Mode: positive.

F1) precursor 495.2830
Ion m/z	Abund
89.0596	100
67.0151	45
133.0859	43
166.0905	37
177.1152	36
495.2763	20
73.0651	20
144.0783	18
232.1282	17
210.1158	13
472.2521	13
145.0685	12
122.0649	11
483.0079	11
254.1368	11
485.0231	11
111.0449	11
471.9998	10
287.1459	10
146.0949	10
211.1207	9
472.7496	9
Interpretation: Not annotated. RT = 12.8 min

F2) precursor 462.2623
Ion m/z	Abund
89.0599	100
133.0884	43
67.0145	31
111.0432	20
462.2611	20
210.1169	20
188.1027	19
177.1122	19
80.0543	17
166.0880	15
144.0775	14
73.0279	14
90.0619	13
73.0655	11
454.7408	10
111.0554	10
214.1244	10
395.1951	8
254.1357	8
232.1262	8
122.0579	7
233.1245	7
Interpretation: Not annotated. RT = 12.6 min

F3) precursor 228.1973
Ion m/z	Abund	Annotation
95.0865	100	C7H11+
109.1023	96	C8H13+
175.1505	46
83.0856	42	C6H11+
193.1603	32	C13H21O+ (loss of H2O + NH3)
97.0999	30
81.0713	28
93.0712	21
151.1448	20
169.9138	20
85.0624	15
71.0501	14	C4H7O+
165.1660	13
165.0038	11
137.0983	10
154.8938	9
71.0862	7	C5H11+
121.1040	7
55.0539	7	C4H7+
107.0843	7
168.9345	6
69.0696	6	C5H9+
Interpretation: Composition C13H26NO2+; not identified further. Class: Fatty Acyls. A better scan would help confirm this. (p = 0.98). RT = 13.2 min

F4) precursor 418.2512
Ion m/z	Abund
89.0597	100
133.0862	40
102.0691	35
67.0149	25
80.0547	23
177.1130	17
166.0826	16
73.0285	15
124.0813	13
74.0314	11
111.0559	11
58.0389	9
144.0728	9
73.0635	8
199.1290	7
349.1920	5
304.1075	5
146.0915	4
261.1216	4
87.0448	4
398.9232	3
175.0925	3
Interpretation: No confident match or formula. RT = 12.5 min

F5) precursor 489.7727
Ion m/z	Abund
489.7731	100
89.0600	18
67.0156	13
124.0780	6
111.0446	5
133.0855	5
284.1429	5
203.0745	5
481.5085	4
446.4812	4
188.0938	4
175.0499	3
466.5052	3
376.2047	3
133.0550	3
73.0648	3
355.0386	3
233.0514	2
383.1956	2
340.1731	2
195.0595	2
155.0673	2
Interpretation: No confident match or formula. RT = 12.7 min

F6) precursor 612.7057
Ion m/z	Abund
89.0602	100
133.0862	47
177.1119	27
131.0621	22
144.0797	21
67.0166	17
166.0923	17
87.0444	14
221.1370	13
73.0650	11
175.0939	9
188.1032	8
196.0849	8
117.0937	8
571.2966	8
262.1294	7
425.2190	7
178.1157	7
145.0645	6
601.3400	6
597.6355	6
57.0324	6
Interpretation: No confident match or formula. RT = 12.6 min

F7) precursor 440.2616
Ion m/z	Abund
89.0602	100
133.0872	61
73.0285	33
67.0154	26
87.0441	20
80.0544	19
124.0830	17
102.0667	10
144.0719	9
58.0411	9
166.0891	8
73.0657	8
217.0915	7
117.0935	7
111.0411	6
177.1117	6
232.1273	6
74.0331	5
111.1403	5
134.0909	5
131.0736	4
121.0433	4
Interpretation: No confident match or formula. RT = 12.5 min

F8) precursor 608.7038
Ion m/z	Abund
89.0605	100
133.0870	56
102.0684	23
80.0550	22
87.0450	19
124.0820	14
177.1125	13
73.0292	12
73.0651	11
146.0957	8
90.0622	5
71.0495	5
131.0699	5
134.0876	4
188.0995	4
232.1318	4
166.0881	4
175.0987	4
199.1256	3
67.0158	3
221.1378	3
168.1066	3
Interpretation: Unknown. RT = 12.6 min

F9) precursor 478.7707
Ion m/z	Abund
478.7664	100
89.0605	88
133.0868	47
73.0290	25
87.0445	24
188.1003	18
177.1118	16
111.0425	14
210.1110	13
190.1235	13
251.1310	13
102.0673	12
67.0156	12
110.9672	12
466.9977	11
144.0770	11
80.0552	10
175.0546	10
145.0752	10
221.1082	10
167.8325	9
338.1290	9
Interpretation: No confident match or formula. RT = 12.7 min

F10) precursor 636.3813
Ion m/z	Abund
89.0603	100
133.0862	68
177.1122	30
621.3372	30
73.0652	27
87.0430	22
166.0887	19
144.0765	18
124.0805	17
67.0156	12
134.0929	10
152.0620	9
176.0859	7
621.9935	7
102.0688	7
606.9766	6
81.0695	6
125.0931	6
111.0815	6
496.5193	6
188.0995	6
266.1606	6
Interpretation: No confident match or formula. RT = 12.8 min

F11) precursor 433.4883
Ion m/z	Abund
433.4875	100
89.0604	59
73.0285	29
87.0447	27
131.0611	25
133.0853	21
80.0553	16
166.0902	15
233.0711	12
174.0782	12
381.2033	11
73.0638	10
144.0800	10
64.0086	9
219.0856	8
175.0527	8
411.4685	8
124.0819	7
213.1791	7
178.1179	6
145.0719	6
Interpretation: Unknown. RT = 12.5 min

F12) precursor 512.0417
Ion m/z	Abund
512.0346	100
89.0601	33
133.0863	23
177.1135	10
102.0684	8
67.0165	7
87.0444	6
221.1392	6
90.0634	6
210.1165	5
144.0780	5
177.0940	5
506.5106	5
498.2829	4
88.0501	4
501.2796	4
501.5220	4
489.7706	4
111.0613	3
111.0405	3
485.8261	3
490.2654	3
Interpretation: Not annotated. RT = 12.8 min

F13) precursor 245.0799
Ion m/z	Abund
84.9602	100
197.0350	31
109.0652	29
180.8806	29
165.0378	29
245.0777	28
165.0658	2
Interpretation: Best ion formula, uncertain: C12H14NaO4+. Much of the strong signal is not assigned to this ion. RT = 12.5 min

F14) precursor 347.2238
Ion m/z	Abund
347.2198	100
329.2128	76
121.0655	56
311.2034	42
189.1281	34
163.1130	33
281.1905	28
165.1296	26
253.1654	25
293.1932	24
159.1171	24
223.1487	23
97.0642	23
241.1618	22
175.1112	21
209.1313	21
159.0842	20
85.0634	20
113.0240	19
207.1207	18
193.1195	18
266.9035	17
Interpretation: Neutral losses: H2O to 329.2128. RT = 13.2 min

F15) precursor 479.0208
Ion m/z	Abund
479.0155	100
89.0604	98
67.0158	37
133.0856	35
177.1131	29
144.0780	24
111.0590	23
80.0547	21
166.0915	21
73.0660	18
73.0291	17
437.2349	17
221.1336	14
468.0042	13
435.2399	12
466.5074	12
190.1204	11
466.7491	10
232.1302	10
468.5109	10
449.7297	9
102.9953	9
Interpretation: No annotation. RT = 12.7 min

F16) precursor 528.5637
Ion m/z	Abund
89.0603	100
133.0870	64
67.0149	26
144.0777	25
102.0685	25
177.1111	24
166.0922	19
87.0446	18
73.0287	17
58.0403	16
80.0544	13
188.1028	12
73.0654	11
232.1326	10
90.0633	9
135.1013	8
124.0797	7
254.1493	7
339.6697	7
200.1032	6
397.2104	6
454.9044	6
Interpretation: Unassigned. RT = 13.0 min

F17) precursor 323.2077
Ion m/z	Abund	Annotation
89.0237	100	C3H5O3+
117.0551	68	C5H9O3+
80.0497	59
89.0610	38	C4H9O2+
55.0542	13	C4H7+
57.0691	8	C4H9+
235.1689	7
305.1779	7
287.0047	7
96.0179	6
258.9756	6
263.1932	6
291.0698	5
85.0651	5	C5H9O+
221.1163	5
108.0525	4
284.8983	4
101.0951	4
276.8417	4
256.2692	4
133.1012	4
257.9499	4
Interpretation: Best ion formula, uncertain: C15H31O7+. This ion alone may not settle the call. (p = 0.90). RT = 13.2 min

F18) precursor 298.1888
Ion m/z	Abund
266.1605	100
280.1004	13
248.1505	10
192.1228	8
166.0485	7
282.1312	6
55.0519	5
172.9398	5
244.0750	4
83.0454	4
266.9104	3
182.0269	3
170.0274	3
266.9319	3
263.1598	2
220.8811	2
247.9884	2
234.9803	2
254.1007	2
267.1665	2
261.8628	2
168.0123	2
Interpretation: Candidate ion formulas, none certain: C12H28NO7+ (score 0.15, explains 39%). RT = 13.2 min

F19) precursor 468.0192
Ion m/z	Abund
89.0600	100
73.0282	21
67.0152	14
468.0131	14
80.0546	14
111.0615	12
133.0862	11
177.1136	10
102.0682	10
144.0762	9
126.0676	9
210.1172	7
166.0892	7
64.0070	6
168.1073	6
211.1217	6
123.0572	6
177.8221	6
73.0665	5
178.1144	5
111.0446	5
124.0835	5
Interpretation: Unassigned. RT = 12.7 min

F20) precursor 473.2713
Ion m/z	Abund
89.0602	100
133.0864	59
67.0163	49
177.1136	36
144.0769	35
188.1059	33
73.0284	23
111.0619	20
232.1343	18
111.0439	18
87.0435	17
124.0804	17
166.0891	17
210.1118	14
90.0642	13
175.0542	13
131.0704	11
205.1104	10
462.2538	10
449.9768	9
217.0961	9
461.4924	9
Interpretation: Unknown. RT = 12.7 min

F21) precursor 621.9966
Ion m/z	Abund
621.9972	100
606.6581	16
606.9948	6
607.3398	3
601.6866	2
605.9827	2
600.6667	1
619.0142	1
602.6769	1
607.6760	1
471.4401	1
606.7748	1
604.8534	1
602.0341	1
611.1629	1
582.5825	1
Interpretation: Likely inorganic or metal-containing ion. (p = 0.65). RT = 12.6 min

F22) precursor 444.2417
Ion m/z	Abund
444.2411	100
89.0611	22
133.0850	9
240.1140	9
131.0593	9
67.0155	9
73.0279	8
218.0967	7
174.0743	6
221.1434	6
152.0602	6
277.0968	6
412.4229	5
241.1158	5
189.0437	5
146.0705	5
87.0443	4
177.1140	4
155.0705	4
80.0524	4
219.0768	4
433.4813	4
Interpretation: Unknown. RT = 12.5 min

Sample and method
Source: Mus musculus
Acquired on: 6545 Q-TOF LC/MS
Preparation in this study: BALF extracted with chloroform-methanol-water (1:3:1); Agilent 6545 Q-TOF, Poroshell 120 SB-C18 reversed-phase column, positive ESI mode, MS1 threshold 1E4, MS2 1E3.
Health: ARDS
Extract: chloroform-methanol-water (1:3:1)
Latitude and longitude as deposited: 40.00 N, 83.02 W
Treatment: ARDS, sham treatment
Material: bronchoalveolar lavage fluid
Project: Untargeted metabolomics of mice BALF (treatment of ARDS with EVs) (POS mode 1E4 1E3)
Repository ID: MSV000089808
